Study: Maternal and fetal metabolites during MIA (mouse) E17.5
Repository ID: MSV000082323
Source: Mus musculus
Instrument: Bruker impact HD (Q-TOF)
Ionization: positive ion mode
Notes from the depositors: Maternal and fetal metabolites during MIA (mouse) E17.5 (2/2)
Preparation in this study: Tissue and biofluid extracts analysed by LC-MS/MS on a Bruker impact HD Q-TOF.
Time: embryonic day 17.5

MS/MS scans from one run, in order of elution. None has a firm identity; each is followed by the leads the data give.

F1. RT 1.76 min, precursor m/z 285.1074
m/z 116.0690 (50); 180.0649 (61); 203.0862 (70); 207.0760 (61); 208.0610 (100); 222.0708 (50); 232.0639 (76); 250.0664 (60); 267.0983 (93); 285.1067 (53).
Best ion formula, uncertain: C12H17N2O6+.

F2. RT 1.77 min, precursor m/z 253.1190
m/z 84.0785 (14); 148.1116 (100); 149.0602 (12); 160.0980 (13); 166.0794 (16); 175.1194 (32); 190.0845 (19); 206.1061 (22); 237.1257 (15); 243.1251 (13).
Small ions: 148.1116 C10H14N+. No formula scored well. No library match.

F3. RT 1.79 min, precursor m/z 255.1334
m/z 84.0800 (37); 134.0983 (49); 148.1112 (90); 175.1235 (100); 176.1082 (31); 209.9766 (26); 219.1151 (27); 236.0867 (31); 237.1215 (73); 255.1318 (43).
Best ion formula, uncertain: C12H19N2O4+.

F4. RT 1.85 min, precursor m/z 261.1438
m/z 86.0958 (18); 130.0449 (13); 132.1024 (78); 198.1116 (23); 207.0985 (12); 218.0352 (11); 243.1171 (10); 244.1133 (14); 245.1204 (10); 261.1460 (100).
Small ions: 86.0958 C5H12N+. No formula scored well. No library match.

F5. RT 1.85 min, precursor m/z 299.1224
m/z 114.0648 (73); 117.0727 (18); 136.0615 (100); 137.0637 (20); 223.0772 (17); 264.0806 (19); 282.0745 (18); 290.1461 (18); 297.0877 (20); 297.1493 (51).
No formula scored well. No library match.

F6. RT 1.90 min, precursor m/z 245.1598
m/z 84.0813 (8) C5H10N+ loss of C5H11N3O3; 86.0951 (9) C5H12N+ loss of C5H9N3O3; 114.0662 (71) C4H8N3O+ loss of C6H13NO2; 132.1015 (14) C6H14NO2+ loss of C4H7N3O; 156.0800 (9); 176.1176 (6); 183.0962 (9); 228.0665 (5); 234.0566 (6); 245.1604 (100) C10H21N4O3+ (precursor).
Best ion formula, uncertain: C10H21N4O3+. Likely class: Carboxylic acids and derivatives. Estimated probability 0.58.

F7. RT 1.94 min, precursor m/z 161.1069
m/z 117.0530 (3); 144.0807 (100) C10H10N+ loss of NH3; 145.0845 (11); 161.1069 (15) C10H13N2+ (precursor).
Best ion formula, uncertain: C10H13N2+. The call may need more than this one scan. Estimated probability 0.64.
Candidates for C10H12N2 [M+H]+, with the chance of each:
- 0.11 Tryptamine, NCCc1c[nH]c2ccccc12
- 0.89 not listed

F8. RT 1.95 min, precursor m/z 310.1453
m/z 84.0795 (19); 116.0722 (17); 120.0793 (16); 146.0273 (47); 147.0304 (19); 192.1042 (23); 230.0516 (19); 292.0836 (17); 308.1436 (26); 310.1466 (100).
No formula scored well. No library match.

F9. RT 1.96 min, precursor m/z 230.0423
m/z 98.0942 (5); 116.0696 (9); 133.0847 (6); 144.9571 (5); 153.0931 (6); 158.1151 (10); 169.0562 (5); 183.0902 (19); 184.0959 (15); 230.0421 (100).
Composition C10H9NNaO4+; not identified further. Another ion of the same compound would help confirm this.

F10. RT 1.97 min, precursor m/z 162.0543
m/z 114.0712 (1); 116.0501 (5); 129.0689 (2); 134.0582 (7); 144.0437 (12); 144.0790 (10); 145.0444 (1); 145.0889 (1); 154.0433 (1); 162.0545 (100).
Composition C9H8NO2+; not identified further. May be an in-source fragment.

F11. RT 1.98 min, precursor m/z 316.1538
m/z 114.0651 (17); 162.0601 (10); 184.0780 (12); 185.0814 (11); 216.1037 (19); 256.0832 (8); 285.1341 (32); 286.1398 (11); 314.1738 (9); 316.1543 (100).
Best ion formula, uncertain: C18H22NO4+.

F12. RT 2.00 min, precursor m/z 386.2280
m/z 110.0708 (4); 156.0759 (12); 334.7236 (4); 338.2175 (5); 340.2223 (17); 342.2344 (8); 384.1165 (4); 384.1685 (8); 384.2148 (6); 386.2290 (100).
Losses from the precursor: CH2O2 to 340.2223. Small ions: 156.0759 C6H10N3O2+, 110.0708 C5H8N3+. No formula scored well. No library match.

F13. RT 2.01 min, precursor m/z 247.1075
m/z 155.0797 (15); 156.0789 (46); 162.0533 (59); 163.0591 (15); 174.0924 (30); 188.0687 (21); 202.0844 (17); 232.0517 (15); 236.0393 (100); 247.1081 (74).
Best ion formula, uncertain: C13H15N2O3+.

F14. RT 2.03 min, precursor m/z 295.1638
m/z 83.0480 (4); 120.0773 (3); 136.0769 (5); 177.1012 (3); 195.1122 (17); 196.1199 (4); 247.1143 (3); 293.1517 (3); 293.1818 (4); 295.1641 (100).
Best ion formula, uncertain: C15H23N2O4+. This scan alone may not settle the call.

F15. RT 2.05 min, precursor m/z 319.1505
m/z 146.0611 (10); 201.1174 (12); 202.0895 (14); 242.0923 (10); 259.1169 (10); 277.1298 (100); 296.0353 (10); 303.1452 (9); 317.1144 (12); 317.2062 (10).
No formula scored well. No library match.

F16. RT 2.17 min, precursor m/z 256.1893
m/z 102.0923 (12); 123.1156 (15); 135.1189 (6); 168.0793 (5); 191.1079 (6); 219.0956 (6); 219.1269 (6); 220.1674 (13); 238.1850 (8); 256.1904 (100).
Best ion formula, uncertain: C14H26NO3+. This scan alone may not settle the call.

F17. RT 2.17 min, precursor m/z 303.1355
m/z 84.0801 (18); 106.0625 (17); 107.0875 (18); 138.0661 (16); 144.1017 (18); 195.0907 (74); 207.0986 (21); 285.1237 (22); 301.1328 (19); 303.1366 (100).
Losses from the precursor: H2O to 285.1237. Small ions: 144.1017 C7H14NO2+, 84.0801 C5H10N+. No formula scored well. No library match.

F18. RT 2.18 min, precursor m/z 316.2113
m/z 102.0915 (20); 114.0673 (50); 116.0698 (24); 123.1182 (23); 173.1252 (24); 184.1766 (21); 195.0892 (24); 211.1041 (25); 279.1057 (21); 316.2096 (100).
Best ion formula, uncertain: C16H30NO5+.

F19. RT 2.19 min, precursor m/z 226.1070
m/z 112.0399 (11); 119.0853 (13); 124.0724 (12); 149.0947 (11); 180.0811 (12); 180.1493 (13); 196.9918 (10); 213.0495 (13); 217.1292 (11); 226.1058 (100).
Best ion formula, uncertain: C11H16NO4+. This scan alone may not settle the call.

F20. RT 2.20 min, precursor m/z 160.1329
m/z 77.0068 (3); 86.0959 (84) C5H12N+ loss of C3H6O2; 87.0960 (4); 98.9762 (2); 106.0202 (3); 107.0508 (3); 114.0908 (15) C6H12NO+ loss of C2H6O; 154.0331 (4); 155.0386 (3); 160.1329 (100) C8H18NO2+ (precursor).
Best ion formula, uncertain: C8H18NO2+. The call may need more than this one scan. Estimated probability 0.84.

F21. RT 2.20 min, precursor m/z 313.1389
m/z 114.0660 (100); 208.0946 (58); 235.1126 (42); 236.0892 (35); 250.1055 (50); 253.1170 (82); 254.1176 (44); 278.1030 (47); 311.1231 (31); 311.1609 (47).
Losses from the precursor: C2H4O2 to 253.1170. No formula scored well. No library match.

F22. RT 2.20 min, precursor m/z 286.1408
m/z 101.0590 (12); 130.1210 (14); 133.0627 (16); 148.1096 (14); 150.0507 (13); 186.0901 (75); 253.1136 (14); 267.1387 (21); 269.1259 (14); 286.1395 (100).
Best ion formula, uncertain: C15H21NNaO3+.

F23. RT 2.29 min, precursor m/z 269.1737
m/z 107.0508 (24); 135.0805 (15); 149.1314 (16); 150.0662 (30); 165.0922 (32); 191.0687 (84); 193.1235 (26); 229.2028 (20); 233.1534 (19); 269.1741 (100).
Composition C15H25O4+; not identified further. This scan alone may not settle the call.

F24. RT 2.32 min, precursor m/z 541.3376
m/z 191.0699 (40) C11H11O3+; 192.0734 (4); 248.1275 (6) C14H18NO3+; 303.1702 (3) C17H23N2O3+; 319.1996 (3) C18H27N2O3+; 362.2480 (3) C25H32NO+ loss of C5H13N3O4; 377.2562 (14) C25H33N2O+ loss of C5H12N2O4; 378.2597 (3); 458.2637 (4) C25H36N3O5+ loss of C5H9N; 541.3361 (100) C30H45N4O5+ (precursor).
Ion C30H45N4O5+, likely [M+H]+ of C30H44N4O5; structure open. Estimated probability 0.70.

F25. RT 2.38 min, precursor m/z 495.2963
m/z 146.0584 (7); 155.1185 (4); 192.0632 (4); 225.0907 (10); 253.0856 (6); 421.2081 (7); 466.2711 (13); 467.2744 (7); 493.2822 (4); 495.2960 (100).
Composition C28H39N4O4+; not identified further. This scan alone may not settle the call.

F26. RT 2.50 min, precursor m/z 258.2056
m/z 144.1009 (2) C7H14NO2+ loss of C7H14O; 156.0526 (2); 172.0727 (1); 222.1882 (13); 238.9167 (1); 240.1944 (37) C14H26NO2+ loss of H2O; 241.1989 (5); 242.2052 (3); 245.0220 (1); 258.2052 (100) C14H28NO3+ (precursor).
Ion C14H28NO3+, likely [M+H]+ of C14H27NO3; structure open. This scan alone may not settle the call. Estimated probability 0.76.

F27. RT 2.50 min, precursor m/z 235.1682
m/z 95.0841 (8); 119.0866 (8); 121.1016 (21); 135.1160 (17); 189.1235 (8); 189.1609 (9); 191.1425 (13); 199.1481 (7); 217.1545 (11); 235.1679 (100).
Composition C15H23O2+; not identified further.

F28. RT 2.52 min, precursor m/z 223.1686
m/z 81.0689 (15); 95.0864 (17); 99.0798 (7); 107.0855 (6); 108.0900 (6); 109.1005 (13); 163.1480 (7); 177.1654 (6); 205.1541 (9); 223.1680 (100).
Composition C14H23O2+; not identified further.

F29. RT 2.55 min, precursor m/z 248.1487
m/z 98.0219 (4); 118.0849 (61) C5H12NO2+ loss of C6H10O3; 142.0835 (4); 144.0633 (9); 155.1215 (4); 184.0958 (10) C9H14NO3+ loss of C2H8O2; 202.1066 (25) C9H16NO4+ loss of C2H6O; 203.1128 (3); 230.1372 (11) C11H20NO4+ loss of H2O; 248.1479 (100) C11H22NO5+ (precursor).
Composition C11H22NO5+; not identified further. This scan alone may not settle the call. Estimated probability 0.93.

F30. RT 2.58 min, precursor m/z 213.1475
m/z 125.0590 (6) C7H9O2+ loss of C5H12O; 133.0957 (6); 135.1156 (100) C10H15+ loss of C2H6O3; 136.1183 (13); 139.0731 (6); 149.1304 (4); 177.1246 (23); 195.1371 (60) C12H19O2+ loss of H2O; 196.1418 (10); 213.1477 (47) C12H21O3+ (precursor).
Best ion formula, uncertain: C12H21O3+. This scan alone may not settle the call. Estimated probability 0.77.
